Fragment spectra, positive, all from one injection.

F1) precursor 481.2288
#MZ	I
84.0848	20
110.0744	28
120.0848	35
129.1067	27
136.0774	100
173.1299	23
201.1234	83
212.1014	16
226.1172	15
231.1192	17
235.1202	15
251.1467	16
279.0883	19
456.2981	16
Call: Ion formula probably C22H33N4O8+. A better scan would help confirm this. RT = 183 s

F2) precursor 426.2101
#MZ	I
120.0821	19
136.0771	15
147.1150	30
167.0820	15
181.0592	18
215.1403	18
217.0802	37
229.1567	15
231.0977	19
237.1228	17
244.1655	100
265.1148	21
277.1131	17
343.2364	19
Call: Ion formula probably C22H28N5O4+. A better scan would help confirm this. RT = 173 s.
Peaks: m/z 120.0821 C8H10N+; m/z 136.0771 C8H10NO+; m/z 167.0820 C8H11N2O2+; m/z 181.0592 C6H7N5O2+•; m/z 215.1403 C10H19N2O3+; m/z 217.0802 C6H11N5O4+•; m/z 229.1567 C11H21N2O3+; m/z 231.0977 C7H13N5O4+•; m/z 237.1228 C10H15N5O2+•; m/z 244.1655 C11H22N3O3+

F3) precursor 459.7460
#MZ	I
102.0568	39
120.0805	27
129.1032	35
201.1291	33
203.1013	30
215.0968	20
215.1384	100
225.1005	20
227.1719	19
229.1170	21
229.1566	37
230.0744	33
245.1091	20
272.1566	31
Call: Fragments with one fitting formula: 129.1032 C6H13N2O+, 120.0805 C8H10N+. Commonly read as 120.0805 (phenylalanine immonium), though other structures fit. Formula: undetermined. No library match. RT = 175 s

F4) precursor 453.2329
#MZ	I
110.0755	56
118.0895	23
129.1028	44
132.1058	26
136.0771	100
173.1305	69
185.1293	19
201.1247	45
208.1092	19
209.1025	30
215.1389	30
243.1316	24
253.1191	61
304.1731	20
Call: Ion formula probably C21H33N4O7+. RT = 182 s.
Peaks: m/z 129.1028 C6H13N2O+; m/z 136.0771 C8H10NO+; m/z 185.1293 C9H17N2O2+; m/z 201.1247 C9H17N2O3+; m/z 208.1092 C10H14N3O2+; m/z 209.1025 C8H17O6+; m/z 215.1389 C10H19N2O3+; m/z 243.1316 C6H19N4O6+; m/z 253.1191 C12H17N2O4+
Possible structures for C21H32N4O7 [M+H]+ (probability): CC(C)CC(NC(=O)C(N)CO)C(=O)NC(Cc1ccc(O)cc1)C(=O)NC(C)C(=O)O: 0.20; CCC(C)C(NC(=O)C(N)CO)C(=O)NC(Cc1ccc(O)cc1)C(=O)NC(C)C(=O)O (in silico): 0.03; not listed: 0.77

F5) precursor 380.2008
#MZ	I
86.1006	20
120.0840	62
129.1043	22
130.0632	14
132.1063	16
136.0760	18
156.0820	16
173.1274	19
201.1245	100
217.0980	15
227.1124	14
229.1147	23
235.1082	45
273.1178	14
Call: Fragments with one fitting formula: 156.0820 C11H10N+. Formula: undetermined. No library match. RT = 184 s

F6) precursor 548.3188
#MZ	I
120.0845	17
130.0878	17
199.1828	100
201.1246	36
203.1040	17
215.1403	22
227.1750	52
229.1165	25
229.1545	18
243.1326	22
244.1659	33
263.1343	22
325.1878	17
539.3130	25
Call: Formula: undetermined. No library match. RT = 193 s

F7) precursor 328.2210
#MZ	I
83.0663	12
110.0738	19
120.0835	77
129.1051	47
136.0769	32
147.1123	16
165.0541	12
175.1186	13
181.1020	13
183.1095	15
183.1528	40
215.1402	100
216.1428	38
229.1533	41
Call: Ion formula probably C16H30N3O4+. A better scan would help confirm this. Much of the strong signal is not assigned to this ion. RT = 180 s

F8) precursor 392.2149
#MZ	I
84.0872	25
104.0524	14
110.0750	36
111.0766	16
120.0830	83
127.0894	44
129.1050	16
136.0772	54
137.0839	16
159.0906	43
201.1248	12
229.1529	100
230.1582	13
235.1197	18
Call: Ion formula probably C20H30N3O5+. A better scan would help confirm this. RT = 193 s

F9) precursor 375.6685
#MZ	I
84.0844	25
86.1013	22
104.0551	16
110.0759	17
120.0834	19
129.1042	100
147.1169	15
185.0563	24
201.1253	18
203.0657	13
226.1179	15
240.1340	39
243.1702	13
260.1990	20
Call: Fragments with one fitting formula: 147.1169 C11H15+. Formula: undetermined. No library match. RT = 181 s

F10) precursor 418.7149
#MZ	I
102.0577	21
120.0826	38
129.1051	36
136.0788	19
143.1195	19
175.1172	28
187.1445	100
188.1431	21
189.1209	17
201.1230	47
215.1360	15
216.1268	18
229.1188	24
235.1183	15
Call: Formula: undetermined. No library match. RT = 184 s

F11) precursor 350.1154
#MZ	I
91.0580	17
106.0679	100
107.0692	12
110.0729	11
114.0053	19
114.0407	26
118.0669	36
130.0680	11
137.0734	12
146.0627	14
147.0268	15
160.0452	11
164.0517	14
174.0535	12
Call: Ion formula C16H20N3O4S+; adduct and structure open. A better scan would help confirm this. RT = 182 s

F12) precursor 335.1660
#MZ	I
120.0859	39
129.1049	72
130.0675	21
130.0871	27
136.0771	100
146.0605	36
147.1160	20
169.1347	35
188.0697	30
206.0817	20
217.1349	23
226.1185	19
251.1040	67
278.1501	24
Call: Fragments with one fitting formula: 169.1347 C9H17N2O+, 136.0771 C8H10NO+, 130.0871 C6H12NO2+. Commonly read as 136.0771 (tyrosine immonium), though other structures fit. Formula: undetermined. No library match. RT = 186 s

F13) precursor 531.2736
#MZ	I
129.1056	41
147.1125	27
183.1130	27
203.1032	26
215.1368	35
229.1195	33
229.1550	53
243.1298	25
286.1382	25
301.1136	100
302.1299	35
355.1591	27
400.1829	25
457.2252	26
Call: Fragments with one fitting formula: 147.1125 C6H15N2O2+. Formula: undetermined. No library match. RT = 180 s

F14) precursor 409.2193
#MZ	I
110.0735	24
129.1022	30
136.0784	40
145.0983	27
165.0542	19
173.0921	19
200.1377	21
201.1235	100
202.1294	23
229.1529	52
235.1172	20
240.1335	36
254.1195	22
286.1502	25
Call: Fragments with one fitting formula: 173.0921 C7H13N2O3+. Formula: undetermined. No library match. RT = 175 s

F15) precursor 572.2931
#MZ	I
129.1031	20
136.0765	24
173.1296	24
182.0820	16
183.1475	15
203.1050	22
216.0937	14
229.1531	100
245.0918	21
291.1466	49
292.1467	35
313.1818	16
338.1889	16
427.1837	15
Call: Fragments with one fitting formula: 136.0765 C8H10NO+, 129.1031 C6H13N2O+. Commonly read as 136.0765 (tyrosine immonium), though other structures fit. Formula: undetermined. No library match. RT = 178 s

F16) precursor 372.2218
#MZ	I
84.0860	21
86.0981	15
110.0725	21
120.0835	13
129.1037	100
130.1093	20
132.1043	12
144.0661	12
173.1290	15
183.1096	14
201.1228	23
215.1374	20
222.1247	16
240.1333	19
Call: Fragments with one fitting formula: 144.0661 C6H10NO3+, 129.1037 C6H13N2O+. Formula: undetermined. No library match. RT = 171 s

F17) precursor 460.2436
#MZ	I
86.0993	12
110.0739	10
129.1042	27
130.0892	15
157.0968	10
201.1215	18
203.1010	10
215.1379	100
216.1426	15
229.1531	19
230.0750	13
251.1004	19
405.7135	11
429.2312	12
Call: Ion formula probably C25H30N7O2+. RT = 179 s.
Peaks: m/z 230.0750 C17H10O+•; m/z 429.2312 C24H27N7O+•

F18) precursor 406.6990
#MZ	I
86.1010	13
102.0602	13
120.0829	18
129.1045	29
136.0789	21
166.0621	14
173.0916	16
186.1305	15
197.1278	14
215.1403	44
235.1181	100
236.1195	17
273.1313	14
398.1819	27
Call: Formula: undetermined. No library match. RT = 188 s

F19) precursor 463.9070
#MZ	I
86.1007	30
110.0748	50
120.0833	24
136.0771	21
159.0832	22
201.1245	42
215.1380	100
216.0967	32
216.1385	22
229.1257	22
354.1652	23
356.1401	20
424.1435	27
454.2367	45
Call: Fragments with one fitting formula: 136.0771 C8H10NO+. Commonly read as 136.0771 (tyrosine immonium), though other structures fit. Formula: undetermined. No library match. RT = 183 s

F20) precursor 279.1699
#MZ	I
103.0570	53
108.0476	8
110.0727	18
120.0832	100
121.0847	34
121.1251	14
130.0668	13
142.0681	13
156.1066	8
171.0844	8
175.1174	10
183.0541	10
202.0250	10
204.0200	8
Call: C15H23N2O3+; most likely C15H22N2O3 as [M+H]+. No structure assigned. Much of the strong signal is not assigned to this ion. RT = 190 s

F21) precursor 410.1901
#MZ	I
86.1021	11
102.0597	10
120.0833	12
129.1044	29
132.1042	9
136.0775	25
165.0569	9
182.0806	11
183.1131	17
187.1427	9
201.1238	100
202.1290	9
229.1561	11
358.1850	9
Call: C19H28N3O7+; most likely C19H27N3O7 as [M+H]+. No structure assigned. RT = 181 s.
Peaks: m/z 183.1131 C9H15N2O2+; m/z 201.1238 C9H17N2O3+; m/z 229.1561 C11H21N2O3+
Possible structures for C19H27N3O7 [M+H]+ (probability): Glu-Val-Tyr, CC(C)C(NC(=O)C(N)CCC(=O)O)C(=O)NC(Cc1ccc(O)cc1)C(=O)O: 0.19; Val-Glu-Tyr, CC(C)C(N)C(=O)NC(CCC(=O)O)C(=O)NC(Cc1ccc(O)cc1)C(=O)O: 0.12; Asp-Ile-Tyr, CCC(C)C(NC(=O)C(N)CC(=O)O)C(=O)NC(Cc1ccc(O)cc1)C(=O)O: 0.07; Asp-Leu-Tyr, CC(C)CC(NC(=O)C(N)CC(=O)O)C(=O)NC(Cc1ccc(O)cc1)C(=O)O: 0.06; not listed: 0.56

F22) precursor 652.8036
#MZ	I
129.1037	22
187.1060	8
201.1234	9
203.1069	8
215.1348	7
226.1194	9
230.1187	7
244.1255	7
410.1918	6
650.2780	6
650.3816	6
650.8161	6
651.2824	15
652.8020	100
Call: Fragments with one fitting formula: 129.1037 C6H13N2O+. Formula: undetermined. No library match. RT = 184 s

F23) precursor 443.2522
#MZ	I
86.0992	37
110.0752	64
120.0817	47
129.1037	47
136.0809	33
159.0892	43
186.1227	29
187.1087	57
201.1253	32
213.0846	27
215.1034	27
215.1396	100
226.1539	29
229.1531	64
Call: Fragments with one fitting formula: 129.1037 C6H13N2O+, 120.0817 C8H10N+. Commonly read as 120.0817 (phenylalanine immonium), though other structures fit. Formula: undetermined. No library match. RT = 194 s

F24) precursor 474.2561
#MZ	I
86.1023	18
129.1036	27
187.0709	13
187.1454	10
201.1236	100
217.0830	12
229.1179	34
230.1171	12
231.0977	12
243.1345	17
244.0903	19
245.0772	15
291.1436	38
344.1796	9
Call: Ion formula probably C20H36N5O8+. A better scan would help confirm this. RT = 185 s.
Peaks: m/z 129.1036 C6H13N2O+; m/z 187.0709 C5H9N5O3+•; m/z 187.1454 C9H19N2O2+; m/z 201.1236 C9H17N2O3+; m/z 217.0830 C8H13N2O5+; m/z 229.1179 C8H15N5O3+•; m/z 231.0977 C9H15N2O5+; m/z 243.1345 C11H19N2O4+; m/z 245.0772 C9H13N2O6+; m/z 344.1796 C10H26N5O8+

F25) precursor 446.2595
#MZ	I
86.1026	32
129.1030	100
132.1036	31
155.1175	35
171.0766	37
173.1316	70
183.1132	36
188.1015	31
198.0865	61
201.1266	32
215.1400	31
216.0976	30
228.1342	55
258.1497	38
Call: Fragments with one fitting formula: 171.0766 C7H11N2O3+, 129.1030 C6H13N2O+. Formula: undetermined. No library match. RT = 181 s

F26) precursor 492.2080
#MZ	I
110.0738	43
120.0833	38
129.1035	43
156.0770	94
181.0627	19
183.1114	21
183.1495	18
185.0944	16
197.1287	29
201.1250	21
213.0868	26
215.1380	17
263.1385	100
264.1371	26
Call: Fragments with one fitting formula: 156.0770 C6H10N3O2+, 129.1035 C6H13N2O+. Formula: undetermined. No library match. RT = 191 s

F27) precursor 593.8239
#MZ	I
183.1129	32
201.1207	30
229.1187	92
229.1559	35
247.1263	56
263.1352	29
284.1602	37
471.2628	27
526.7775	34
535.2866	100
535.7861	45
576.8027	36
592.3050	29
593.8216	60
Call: Neutral losses: NH3 to 576.8027. Formula: undetermined. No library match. RT = 187 s

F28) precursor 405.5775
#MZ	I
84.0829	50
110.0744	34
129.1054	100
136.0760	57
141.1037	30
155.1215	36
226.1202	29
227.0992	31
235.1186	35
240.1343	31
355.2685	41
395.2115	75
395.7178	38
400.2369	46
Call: Fragments with one fitting formula: 141.1037 C7H13N2O+. Formula: undetermined. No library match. RT = 173 s

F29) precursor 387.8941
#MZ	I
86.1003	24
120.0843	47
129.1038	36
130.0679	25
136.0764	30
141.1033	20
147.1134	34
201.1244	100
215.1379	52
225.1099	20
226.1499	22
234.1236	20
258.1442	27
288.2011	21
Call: Fragments with one fitting formula: 147.1134 C6H15N2O2+, 141.1033 C7H13N2O+, 136.0764 C8H10NO+. Commonly read as 136.0764 (tyrosine immonium), though other structures fit. Formula: undetermined. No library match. RT = 191 s

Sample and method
Source: Homo sapiens
Mass spectrometer: maXis
Study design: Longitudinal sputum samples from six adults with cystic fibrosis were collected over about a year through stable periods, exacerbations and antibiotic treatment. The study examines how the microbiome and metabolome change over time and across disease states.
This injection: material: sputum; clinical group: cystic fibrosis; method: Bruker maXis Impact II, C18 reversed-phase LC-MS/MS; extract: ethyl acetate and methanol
Title: Longitudinal CF Sputum Samples
Tags: Cystic Fibrosis
Repository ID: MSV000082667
